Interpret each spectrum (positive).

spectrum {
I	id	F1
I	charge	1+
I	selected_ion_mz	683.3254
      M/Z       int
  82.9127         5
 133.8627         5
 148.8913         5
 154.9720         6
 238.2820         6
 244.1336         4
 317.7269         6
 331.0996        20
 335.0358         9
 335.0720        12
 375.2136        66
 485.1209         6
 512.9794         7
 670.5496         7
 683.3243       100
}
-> Ion formula probably C32H52NaO14+. tR 4.9 min.
Assigned peaks: 683.3243: C32H52NaO14+ (precursor); 375.2136: C20H32NaO5+; 331.0996: C12H20NaO9+

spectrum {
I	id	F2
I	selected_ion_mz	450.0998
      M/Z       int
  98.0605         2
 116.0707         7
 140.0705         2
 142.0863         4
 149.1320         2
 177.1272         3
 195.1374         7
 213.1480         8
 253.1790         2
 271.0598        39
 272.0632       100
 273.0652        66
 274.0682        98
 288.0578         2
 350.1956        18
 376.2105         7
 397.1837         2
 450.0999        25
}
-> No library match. Tentative formulas, best first: C16H24N3O8S2+ (85% of fragment height). Precursor loses C6H8O6 to 274.0682. Small ions: 116.0707 C5H10NO2+. tR 4.9 min.

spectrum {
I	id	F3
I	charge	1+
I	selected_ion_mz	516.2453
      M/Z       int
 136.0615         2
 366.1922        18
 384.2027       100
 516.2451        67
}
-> Ion formula probably C25H34N5O7+. tR 4.9 min.

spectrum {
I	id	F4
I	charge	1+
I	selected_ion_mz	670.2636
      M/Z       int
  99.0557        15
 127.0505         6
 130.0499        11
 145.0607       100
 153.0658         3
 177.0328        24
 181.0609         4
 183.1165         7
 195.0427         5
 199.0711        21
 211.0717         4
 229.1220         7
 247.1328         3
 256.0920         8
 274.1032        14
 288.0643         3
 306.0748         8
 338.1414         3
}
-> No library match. Tentative formulas, best first: C26H44N3O17+ (100% of fragment height). Small ions: 145.0607 C5H9N2O3+, 130.0499 C5H8NO3+, 127.0505 C5H7N2O2+, 99.0557 C4H7N2O+. tR 5.0 min.

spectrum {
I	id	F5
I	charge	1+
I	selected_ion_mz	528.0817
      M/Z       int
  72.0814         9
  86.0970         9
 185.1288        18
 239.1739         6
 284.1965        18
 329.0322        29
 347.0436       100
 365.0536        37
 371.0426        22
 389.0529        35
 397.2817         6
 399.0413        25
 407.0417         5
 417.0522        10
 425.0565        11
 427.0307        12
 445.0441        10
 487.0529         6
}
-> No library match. No formula scored well. Precursor loses C5H7NO3 to 399.0413. Small ions: 86.0970 C5H12N+, 72.0814 C4H10N+. tR 5.0 min.

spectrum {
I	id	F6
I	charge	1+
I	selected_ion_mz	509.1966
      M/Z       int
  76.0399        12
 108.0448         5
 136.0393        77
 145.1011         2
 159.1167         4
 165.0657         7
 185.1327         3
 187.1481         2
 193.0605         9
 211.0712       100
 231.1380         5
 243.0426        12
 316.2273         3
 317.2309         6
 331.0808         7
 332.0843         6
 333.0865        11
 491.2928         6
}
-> Ion formula probably C24H33N2O8S+. tR 5.0 min.
Assigned peaks: 333.0865: C13H19NO7S+•; 331.0808: C17H15O7+ (C7H18N2OS lost); 317.2309: C21H33S+ (C3N2O8 lost); 243.0426: C9H11N2O4S+; 231.1380: C15H19O2+; 211.0712: C9H11N2O4+; 193.0605: C9H9N2O3+; 165.0657: C8H9N2O2+; 136.0393: C7H6NO2+; 108.0448: C6H6NO+; 76.0399: C2H6NO2+

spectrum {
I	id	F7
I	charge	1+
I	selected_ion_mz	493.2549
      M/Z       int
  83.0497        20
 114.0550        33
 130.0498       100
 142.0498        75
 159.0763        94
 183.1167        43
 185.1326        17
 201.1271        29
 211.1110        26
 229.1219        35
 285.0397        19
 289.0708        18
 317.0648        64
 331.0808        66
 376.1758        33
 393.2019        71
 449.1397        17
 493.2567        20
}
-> Ion formula probably C25H37N2O8+. tR 5.0 min.
Assigned peaks: 493.2567: C25H37N2O8+ (precursor); 393.2019: C20H29N2O6+ (C5H8O2 lost); 376.1758: C20H26NO6+ (C5H11NO2 lost); 289.0708: C15H13O6+; 229.1219: C15H17O2+; 211.1110: C15H15O+; 201.1271: C14H17O+; 185.1326: C14H17+; 183.1167: C14H15+; 159.0763: C6H11N2O3+; 142.0498: C6H8NO3+; 130.0498: C5H8NO3+; 114.0550: C5H8NO2+; 83.0497: C5H7O+

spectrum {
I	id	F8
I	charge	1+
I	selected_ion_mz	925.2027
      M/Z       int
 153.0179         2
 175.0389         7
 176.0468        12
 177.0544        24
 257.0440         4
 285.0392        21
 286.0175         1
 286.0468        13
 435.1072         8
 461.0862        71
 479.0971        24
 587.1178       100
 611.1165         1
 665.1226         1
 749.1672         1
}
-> Ion formula probably C43H41O23+. tR 5.0 min.
Assigned peaks: 587.1178: C31H23O12+; 479.0971: C25H19O10+; 461.0862: C25H17O9+; 435.1072: C24H19O8+; 286.0468: C15H10O6+•; 285.0392: C15H9O6+; 177.0544: C10H9O3+; 176.0468: C10H8O3+•; 175.0389: C10H7O3+

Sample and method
Source: Tanacetum parthenium
Instrument: Orbitrap Fusion
Material: leaf
Setting: botanical garden, adult live plants
Dataset: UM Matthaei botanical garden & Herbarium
Tags: Plant peptides
